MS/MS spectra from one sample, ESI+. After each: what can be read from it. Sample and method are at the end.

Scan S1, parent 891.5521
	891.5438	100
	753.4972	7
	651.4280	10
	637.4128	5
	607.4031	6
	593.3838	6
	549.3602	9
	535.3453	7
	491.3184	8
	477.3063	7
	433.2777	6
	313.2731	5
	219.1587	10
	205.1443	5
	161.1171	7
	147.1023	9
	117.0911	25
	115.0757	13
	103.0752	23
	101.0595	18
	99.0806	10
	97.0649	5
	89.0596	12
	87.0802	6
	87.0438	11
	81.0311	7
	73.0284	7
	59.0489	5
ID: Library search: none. No confident formula. Small ions: 161.1171 C8H17O3+, 147.1023 C7H15O3+, 117.0911 C6H13O2+, 115.0757 C6H11O2+, 103.0752 C5H11O2+, 101.0595 C5H9O2+, 99.0806 C6H11O+, 97.0649 C6H9O+, 89.0596 C4H9O2+, 87.0802 C5H11O+, 87.0438 C4H7O2+, 73.0284 C3H5O2+, 59.0489 C3H7O+. Often a marker: 89.0596 (polyethylene glycol unit); isomers are possible. tR 46.0 min.

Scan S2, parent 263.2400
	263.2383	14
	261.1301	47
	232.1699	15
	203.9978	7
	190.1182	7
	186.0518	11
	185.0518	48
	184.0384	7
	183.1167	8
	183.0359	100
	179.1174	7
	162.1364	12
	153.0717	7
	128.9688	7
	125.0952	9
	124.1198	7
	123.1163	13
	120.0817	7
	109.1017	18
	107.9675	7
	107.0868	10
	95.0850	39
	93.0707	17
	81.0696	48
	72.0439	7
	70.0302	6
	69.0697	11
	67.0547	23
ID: The ion is C18H31O+. A better scan would help confirm this. tR 46.2 min.

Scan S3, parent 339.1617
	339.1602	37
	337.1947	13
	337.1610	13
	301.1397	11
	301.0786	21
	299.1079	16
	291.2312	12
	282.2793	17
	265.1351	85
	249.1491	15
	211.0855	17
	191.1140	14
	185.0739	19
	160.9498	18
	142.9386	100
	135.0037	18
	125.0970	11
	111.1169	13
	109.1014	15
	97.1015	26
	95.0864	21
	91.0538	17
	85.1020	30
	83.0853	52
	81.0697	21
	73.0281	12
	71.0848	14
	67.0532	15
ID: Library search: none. No confident formula. Small ions: 111.1169 C8H15+, 109.1014 C8H13+, 97.1015 C7H13+, 91.0538 C7H7+, 83.0853 C6H11+, 81.0697 C6H9+, 73.0281 C3H5O2+. Often a marker: 91.0538 (benzyl or tropylium); isomers are possible. tR 46.1 min.

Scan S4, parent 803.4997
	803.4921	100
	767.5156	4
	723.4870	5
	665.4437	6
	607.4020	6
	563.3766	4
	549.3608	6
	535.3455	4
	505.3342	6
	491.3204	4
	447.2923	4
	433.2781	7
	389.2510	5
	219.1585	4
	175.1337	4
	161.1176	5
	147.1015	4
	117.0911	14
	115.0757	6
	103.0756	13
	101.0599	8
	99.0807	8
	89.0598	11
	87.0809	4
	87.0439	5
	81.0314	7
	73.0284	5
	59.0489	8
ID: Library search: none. No confident formula. Precursor loses HCl to 767.5156. Small ions: 161.1176 C8H17O3+, 147.1015 C7H15O3+, 117.0911 C6H13O2+, 115.0757 C6H11O2+, 103.0756 C5H11O2+, 101.0599 C5H9O2+, 99.0807 C6H11O+, 89.0598 C4H9O2+, 87.0809 C5H11O+, 87.0439 C4H7O2+, 73.0284 C3H5O2+, 59.0489 C3H7O+. Often a marker: 89.0598 (polyethylene glycol unit); isomers are possible. tR 46.5 min.

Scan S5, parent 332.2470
	329.1908	6
	316.1809	7
	308.8985	6
	291.1375	15
	262.0976	7
	258.1850	6
	250.1342	17
	247.1239	17
	240.2687	10
	181.0754	11
	172.0975	9 [C8H14NO3+]
	144.1020	9 [C7H14NO2+]
	126.0910	5 [C7H12NO+]
	116.0343	100 [C4H6NO3+]
	114.0914	9 [C6H12NO+]
	102.0546	9 [C4H8NO2+]
	91.0546	6 [C7H7+]
	91.0387	11 [C3H7O3+]
	89.0595	8
	88.0393	46 [C3H6NO2+]
	87.0814	12 [C5H11O+]
	77.0235	20 [C2H5O3+]
	74.0604	5 [C3H8NO+]
	73.0464	6
	72.0443	40 [C3H6NO+]
	70.0290	23 [C3H4NO+]
	58.0291	8 [C2H4NO+]
	57.0693	12 [C4H9+]
ID: Ion formula probably C17H34NO5+. Confidence 0.63. tR 46.5 min.

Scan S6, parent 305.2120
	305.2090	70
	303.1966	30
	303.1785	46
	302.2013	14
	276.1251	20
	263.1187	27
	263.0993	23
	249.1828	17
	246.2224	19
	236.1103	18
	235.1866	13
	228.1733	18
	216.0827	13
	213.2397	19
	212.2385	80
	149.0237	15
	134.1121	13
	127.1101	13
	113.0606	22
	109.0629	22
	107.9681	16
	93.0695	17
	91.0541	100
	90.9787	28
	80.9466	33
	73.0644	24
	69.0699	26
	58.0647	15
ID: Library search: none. No confident formula. Small ions: 93.0695 C7H9+, 91.0541 C7H7+, 69.0699 C5H9+, 58.0647 C3H8N+. Often a marker: 91.0541 (benzyl or tropylium); isomers are possible. tR 46.0 min.

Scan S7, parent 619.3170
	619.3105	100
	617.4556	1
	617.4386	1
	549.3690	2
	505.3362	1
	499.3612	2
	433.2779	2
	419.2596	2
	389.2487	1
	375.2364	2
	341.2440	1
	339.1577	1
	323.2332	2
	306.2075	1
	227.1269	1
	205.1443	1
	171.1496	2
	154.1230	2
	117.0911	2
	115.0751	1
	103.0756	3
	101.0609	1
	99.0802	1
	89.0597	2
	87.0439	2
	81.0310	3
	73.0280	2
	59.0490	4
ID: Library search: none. No confident formula. Small ions: 171.1496 C9H19N2O+, 154.1230 C9H16NO+, 117.0911 C6H13O2+, 103.0756 C5H11O2+, 99.0802 C6H11O+, 89.0597 C4H9O2+, 87.0439 C4H7O2+, 73.0280 C3H5O2+, 59.0490 C3H7O+. Often a marker: 89.0597 (polyethylene glycol unit); isomers are possible. tR 46.3 min.

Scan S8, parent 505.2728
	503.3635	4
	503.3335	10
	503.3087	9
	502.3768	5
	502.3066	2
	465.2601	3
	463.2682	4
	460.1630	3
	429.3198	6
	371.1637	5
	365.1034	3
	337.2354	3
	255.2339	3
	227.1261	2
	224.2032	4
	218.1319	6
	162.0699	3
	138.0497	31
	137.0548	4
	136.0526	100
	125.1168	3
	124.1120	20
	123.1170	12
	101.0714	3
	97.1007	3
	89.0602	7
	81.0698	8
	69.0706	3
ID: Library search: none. No confident formula. Small ions: 124.1120 C8H14N+, 123.1170 C9H15+, 89.0602 C4H9O2+, 81.0698 C6H9+. tR 46.4 min.

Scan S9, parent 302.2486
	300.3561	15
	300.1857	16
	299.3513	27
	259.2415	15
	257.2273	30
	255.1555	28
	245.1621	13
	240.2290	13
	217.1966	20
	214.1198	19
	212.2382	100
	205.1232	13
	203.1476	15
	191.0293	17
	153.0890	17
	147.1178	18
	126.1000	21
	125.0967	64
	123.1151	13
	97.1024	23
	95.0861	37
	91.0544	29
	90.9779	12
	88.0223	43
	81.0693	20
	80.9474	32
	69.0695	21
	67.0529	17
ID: Tentatively the lipid FA 18:2 amide (C18H33NO, [M+Na]+). tR 46.3 min.

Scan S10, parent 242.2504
	242.2481	100 [precursor]
	200.2003	2 [C12H26NO+]
	198.0791	1
	186.1850	1 [C11H24NO+]
	144.1392	1
	130.1228	1 [C7H16NO+]
	121.1020	1 [C9H13+]
	116.1074	3 [C6H14NO+]
	102.0912	11 [C5H12NO+]
	100.0756	2 [C5H10NO+]
	98.0597	1
	97.1005	1 [C7H13+]
	97.0647	1
	95.0859	2 [C7H11+]
	93.0699	1 [C7H9+]
	89.0783	1
	88.0758	18 [C4H10NO+]
	85.1008	1 [C6H13+]
	83.0853	3 [C6H11+]
	83.0492	1
	81.0700	2 [C6H9+]
	74.0595	5 [C3H8NO+]
	71.0853	4 [C5H11+]
	71.0480	1
	70.0650	1 [C4H8N+]
	69.0694	2 [C5H9+]
	67.0549	1 [C5H7+]
	57.0696	2 [C4H9+]
ID: Tentatively Pentadecanamide, CCCCCCCCCCCCCCC(N)=O or a related isomer (C15H31NO, [M+H]+). Class: Fatty Acyls. Confidence 0.52. tR 46.5 min.
Structure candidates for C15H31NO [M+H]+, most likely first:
  0.29 Pentadecanamide, CCCCCCCCCCCCCCC(N)=O
  0.71 not listed

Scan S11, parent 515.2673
	515.2622	100 [precursor]
	513.4128	2
	513.3386	4
	513.2648	1
	461.2052	1
	459.1992	4 [C23H32NaO8+]
	445.3929	1
	444.3831	3
	371.1623	2
	339.2286	1 [C21H32NaO2+]
	319.1386	1 [C14H23O8+]
	315.1965	1 [C20H27O3+]
	312.1864	1
	311.1835	7 [C15H28NaO5+]
	298.2755	2
	293.1726	4 [C15H26NaO4+]
	291.1575	2 [C15H24NaO4+]
	284.2222	7
	271.1888	4 [C13H28NaO4+]
	246.0838	1
	245.0796	6 [C12H14NaO4+]
	210.1503	1
	207.1372	1 [C13H19O2+]
	129.0549	2 [C6H9O3+]
	123.1175	2 [C9H15+]
	90.9765	1
	89.0604	1
	85.0644	1 [C5H9O+]
ID: Ion formula probably C27H40NaO8+. A better scan would help confirm this. Confidence 0.74. tR 46.3 min.

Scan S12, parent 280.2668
	263.2369	26 [C18H31O+]
	245.2271	18 [C18H29+]
	201.0466	10
	163.1486	10 [C12H19+]
	149.1318	10 [C11H17+]
	149.0234	12
	147.1178	9 [C11H15+]
	135.1176	13 [C10H15+]
	133.1011	13 [C10H13+]
	123.1171	25 [C9H15+]
	121.1024	17
	119.0863	10 [C9H11+]
	111.1175	13 [C8H15+]
	109.1013	53 [C8H13+]
	107.0859	19 [C8H11+]
	100.0757	16 [C5H10NO+]
	97.1014	46 [C7H13+]
	97.0648	12 [C6H9O+]
	95.0854	94 [C7H11+]
	93.0701	27 [C7H9+]
	91.0543	11 [C7H7+]
	86.0602	11 [C4H8NO+]
	84.0889	8
	83.0857	63 [C6H11+]
	81.0698	100 [C6H9+]
	79.0536	16 [C6H7+]
	69.0697	84 [C5H9+]
	67.0543	41 [C5H7+]
ID: The ion is C18H34NO+. Class: Fatty Acyls. Confidence 1.00. tR 46.2 min.

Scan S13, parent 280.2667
	263.2386	13
	219.0570	16
	203.1794	9 [C15H23+]
	201.0456	23
	189.1636	8
	149.1328	10 [C11H17+]
	149.0237	30
	147.1163	10 [C11H15+]
	133.1012	8 [C10H13+]
	123.1180	23
	121.1007	18 [C9H13+]
	111.1173	14 [C8H15+]
	109.1011	60 [C8H13+]
	107.0858	30 [C8H11+]
	100.0761	13 [C5H10NO+]
	97.1009	33 [C7H13+]
	97.0658	20 [C6H9O+]
	95.0859	70 [C7H11+]
	93.0697	25 [C7H9+]
	86.0599	12 [C4H8NO+]
	85.1014	17 [C6H13+]
	83.0856	100 [C6H11+]
	81.0702	90 [C6H9+]
	79.0538	9 [C6H7+]
	71.0852	26 [C5H11+]
	70.0654	8 [C4H8N+]
	69.0699	88 [C5H9+]
	67.0539	30 [C5H7+]
ID: The ion is C18H34NO+. Confidence 1.00. tR 46.1 min.

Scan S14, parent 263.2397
	263.2382	22 [precursor]
	261.1301	27
	261.1100	6
	260.2384	6
	245.2265	17 [C18H29+]
	244.2305	7
	236.2121	7
	207.0946	7
	196.1682	7
	186.0551	6
	185.0526	53
	184.0386	8
	183.0358	100
	175.1477	16 [C13H19+]
	133.1062	6
	123.1182	14
	121.0998	6
	109.1001	25
	107.0852	11 [C8H11+]
	97.0634	10
	95.0852	76 [C7H11+]
	93.0700	14 [C7H9+]
	83.0861	16 [C6H11+]
	81.0697	85 [C6H9+]
	79.0541	29 [C6H7+]
	73.0284	6
	67.0534	25 [C5H7+]
	65.0390	6 [C5H5+]
ID: The ion is C18H31O+. Confidence 1.00. tR 46.2 min.

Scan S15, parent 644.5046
	644.4979	100 [precursor]
	593.3896	2
	549.3602	2
	505.3352	2
	491.3189	3
	458.3818	3
	457.3770	9 [C27H50N2NaO2+]
	447.2933	2
	433.2770	3
	395.2649	4
	389.2516	2
	375.2368	2
	364.2313	4
	363.2257	19 [C18H32N2NaO4+]
	255.2319	3 [C16H31O2+]
	219.1605	2
	175.1338	2 [C9H19O3+]
	133.0857	3
	117.0908	6 [C6H13O2+]
	115.0751	4 [C6H11O2+]
	103.0756	8 [C5H11O2+]
	101.0602	3 [C5H9O2+]
	99.0811	2 [C6H11O+]
	89.0597	7
	87.0441	4 [C4H7O2+]
	81.0306	3 [C3H6NaO+]
	73.0285	4 [C3H5O2+]
	59.0484	5 [C3H7O+]
ID: Ion formula probably C36H67N3NaO5+. This spectrum alone may not be enough to confirm it. Confidence 0.54. tR 45.8 min.

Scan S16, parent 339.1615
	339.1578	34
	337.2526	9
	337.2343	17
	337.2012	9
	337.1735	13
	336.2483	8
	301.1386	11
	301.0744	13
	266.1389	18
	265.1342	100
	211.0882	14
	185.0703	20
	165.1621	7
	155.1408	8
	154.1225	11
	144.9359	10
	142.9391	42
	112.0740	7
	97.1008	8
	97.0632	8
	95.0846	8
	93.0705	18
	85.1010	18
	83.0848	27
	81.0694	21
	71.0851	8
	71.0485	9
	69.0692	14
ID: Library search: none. No confident formula. Small ions: 97.1008 C7H13+, 93.0705 C7H9+, 85.1010 C6H13+, 81.0694 C6H9+, 71.0851 C5H11+. tR 46.0 min.

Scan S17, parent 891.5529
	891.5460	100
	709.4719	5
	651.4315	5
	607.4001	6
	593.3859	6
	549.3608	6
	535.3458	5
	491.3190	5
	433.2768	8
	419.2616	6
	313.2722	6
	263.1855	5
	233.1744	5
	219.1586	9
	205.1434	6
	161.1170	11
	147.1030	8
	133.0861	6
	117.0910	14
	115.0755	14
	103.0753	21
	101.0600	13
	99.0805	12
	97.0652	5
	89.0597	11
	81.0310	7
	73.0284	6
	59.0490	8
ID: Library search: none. No confident formula. Small ions: 133.0861 C6H13O3+, 117.0910 C6H13O2+, 115.0755 C6H11O2+, 103.0753 C5H11O2+, 101.0600 C5H9O2+, 99.0805 C6H11O+, 97.0652 C6H9O+, 89.0597 C4H9O2+, 73.0284 C3H5O2+, 59.0490 C3H7O+. Often a marker: 133.0861 (polyethylene glycol unit), 89.0597 (polyethylene glycol unit); isomers are possible. tR 46.0 min.

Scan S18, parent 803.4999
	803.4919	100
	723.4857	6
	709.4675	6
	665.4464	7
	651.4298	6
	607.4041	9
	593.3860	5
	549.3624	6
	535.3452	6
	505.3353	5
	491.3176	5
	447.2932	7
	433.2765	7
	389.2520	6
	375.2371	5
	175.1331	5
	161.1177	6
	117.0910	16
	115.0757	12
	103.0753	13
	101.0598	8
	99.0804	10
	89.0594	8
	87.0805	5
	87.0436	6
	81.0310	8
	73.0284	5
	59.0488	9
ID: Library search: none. No confident formula. Small ions: 161.1177 C8H17O3+, 117.0910 C6H13O2+, 115.0757 C6H11O2+, 103.0753 C5H11O2+, 101.0598 C5H9O2+, 99.0804 C6H11O+, 89.0594 C4H9O2+, 87.0805 C5H11O+, 87.0436 C4H7O2+, 73.0284 C3H5O2+, 59.0488 C3H7O+. Often a marker: 89.0594 (polyethylene glycol unit); isomers are possible. tR 46.5 min.

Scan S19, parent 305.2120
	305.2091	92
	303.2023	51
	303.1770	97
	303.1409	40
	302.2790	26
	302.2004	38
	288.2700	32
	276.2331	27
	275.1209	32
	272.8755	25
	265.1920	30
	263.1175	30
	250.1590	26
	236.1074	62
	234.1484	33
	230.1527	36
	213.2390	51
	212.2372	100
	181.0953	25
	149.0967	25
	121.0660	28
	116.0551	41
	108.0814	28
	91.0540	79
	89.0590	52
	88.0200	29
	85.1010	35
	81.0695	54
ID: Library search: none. No confident formula. Small ions: 149.0967 C10H13O+, 91.0540 C7H7+, 85.1010 C6H13+, 81.0695 C6H9+. Often a marker: 91.0540 (benzyl or tropylium); isomers are possible. tR 46.0 min.

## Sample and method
Instrument: maXis
Preparation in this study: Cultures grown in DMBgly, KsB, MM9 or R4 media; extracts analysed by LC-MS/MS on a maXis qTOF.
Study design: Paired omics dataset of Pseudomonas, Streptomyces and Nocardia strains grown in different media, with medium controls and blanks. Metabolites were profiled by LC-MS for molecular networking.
Sample metadata: run type: medium control; medium: MM9
Study: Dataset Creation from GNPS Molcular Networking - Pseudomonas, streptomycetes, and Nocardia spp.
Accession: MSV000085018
